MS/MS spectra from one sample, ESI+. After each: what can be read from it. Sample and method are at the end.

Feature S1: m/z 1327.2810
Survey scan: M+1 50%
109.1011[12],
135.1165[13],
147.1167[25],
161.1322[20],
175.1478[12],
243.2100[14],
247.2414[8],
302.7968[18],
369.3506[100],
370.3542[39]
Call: Formula: undetermined. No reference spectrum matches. Elutes at 21.7 min. Collision energy 30.

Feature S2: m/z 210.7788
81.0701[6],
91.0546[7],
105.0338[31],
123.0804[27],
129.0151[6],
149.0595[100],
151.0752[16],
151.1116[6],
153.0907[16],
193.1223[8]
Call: Formula: undetermined. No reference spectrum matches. The spectrum may be mixed. Elutes at 21.7 min. Collision energy 30.

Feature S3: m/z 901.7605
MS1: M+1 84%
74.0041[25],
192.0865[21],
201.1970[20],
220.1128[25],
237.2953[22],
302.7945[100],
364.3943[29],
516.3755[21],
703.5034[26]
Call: Ion formula probably C55H106KO6+. This ion alone may not settle the call. Much of the strong signal is not assigned to this ion. Elutes at 21.7 min. Collision energy 30.

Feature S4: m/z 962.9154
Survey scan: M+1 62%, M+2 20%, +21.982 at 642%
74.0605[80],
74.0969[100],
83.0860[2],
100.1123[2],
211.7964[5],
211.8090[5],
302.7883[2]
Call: Formula: undetermined. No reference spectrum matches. Elutes at 21.7 min. Collision energy 30.

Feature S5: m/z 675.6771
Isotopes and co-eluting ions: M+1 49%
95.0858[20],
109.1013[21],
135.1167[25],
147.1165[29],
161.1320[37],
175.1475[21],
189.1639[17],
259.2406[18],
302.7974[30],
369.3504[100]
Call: Formula: undetermined. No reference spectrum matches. Elutes at 21.7 min. Collision energy 30.

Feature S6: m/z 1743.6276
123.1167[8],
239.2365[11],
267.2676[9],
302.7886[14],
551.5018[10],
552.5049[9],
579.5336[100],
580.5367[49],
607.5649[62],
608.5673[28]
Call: Composition C110H216NO12+; not identified further. This ion alone may not settle the call. Much of the strong signal is not assigned to this ion. Elutes at 21.7 min. Collision energy 30.

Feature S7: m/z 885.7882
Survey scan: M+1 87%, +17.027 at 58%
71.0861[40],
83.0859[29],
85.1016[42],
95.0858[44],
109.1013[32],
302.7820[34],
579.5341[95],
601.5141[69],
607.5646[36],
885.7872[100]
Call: C55H106NaO6+; most likely C55H106O6 as [M+Na]+. No structure assigned. Confidence 0.89. Elutes at 21.7 min. Collision energy 30.
Peak formulas, by exact mass: 885.7872 C55H106NaO6+ precursor; 607.5646 C37H76NaO4+; 579.5341 C35H72NaO4+; 109.1013 C8H13+; 95.0858 C7H11+; 85.1016 C6H13+; 83.0859 C6H11+; 71.0861 C5H11+

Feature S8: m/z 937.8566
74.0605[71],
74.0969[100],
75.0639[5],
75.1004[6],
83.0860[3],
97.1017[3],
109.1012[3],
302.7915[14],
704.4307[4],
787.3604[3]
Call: Formula: undetermined. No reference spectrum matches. The spectrum may be mixed. Elutes at 21.7 min. Collision energy 30.

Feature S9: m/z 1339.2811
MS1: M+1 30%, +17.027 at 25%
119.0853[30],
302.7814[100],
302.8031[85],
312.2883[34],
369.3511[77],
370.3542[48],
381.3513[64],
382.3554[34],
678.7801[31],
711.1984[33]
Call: Formula: undetermined. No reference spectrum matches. Elutes at 21.7 min. Collision energy 30.

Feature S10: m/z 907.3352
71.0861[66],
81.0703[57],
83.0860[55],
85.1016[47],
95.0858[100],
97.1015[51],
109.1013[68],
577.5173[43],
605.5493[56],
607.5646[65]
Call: Formula: undetermined. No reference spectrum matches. Elutes at 21.7 min. Collision energy 30.

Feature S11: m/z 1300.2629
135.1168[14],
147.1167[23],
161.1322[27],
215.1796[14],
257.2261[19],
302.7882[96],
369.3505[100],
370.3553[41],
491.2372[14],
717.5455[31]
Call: Formula: undetermined. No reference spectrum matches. Elutes at 21.7 min. Collision energy 30.

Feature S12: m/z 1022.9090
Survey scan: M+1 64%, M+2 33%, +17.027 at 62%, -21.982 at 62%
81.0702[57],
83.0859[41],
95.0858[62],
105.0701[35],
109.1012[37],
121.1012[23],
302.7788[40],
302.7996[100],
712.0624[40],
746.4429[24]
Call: Formula: undetermined. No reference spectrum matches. Elutes at 21.7 min. Collision energy 30.

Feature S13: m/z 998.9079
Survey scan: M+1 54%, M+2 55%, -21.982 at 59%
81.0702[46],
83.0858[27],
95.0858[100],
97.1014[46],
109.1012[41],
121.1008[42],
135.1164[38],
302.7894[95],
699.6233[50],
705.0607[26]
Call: C64H120NO6+; most likely C64H116O6 as [M+NH4]+. No structure assigned. A better scan would help confirm this. Confidence 0.92. Elutes at 21.7 min. Collision energy 30.
Peak formulas, by exact mass: 135.1164 C10H15+; 121.1008 C9H13+; 109.1012 C8H13+; 97.1014 C7H13+; 95.0858 C7H11+; 83.0858 C6H11+; 81.0702 C6H9+

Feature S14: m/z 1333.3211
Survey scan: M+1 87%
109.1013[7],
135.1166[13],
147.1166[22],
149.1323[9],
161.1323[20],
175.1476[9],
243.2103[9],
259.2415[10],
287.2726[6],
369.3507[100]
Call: Formula: undetermined. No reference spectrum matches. Elutes at 21.7 min. Collision energy 30.

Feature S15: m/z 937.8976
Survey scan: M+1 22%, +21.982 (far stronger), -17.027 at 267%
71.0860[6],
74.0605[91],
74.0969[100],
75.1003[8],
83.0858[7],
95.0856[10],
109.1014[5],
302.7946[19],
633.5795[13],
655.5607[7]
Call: Formula: undetermined. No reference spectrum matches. Elutes at 21.7 min. Collision energy 30.

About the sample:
Instrument: Thermo Q Exactive HF-X Orbitrap
Sample metadata: run type: pooled QC; method: data-dependent MS2, positive mode; chromatography: Reversed phase; Thermo Accucore C30 (150 x 2.1mm,2.6um); material: Hep3B Cells
Title: Hep3B PNPLA3 wild type and PNPLA3(I148M) lipidomics
Repository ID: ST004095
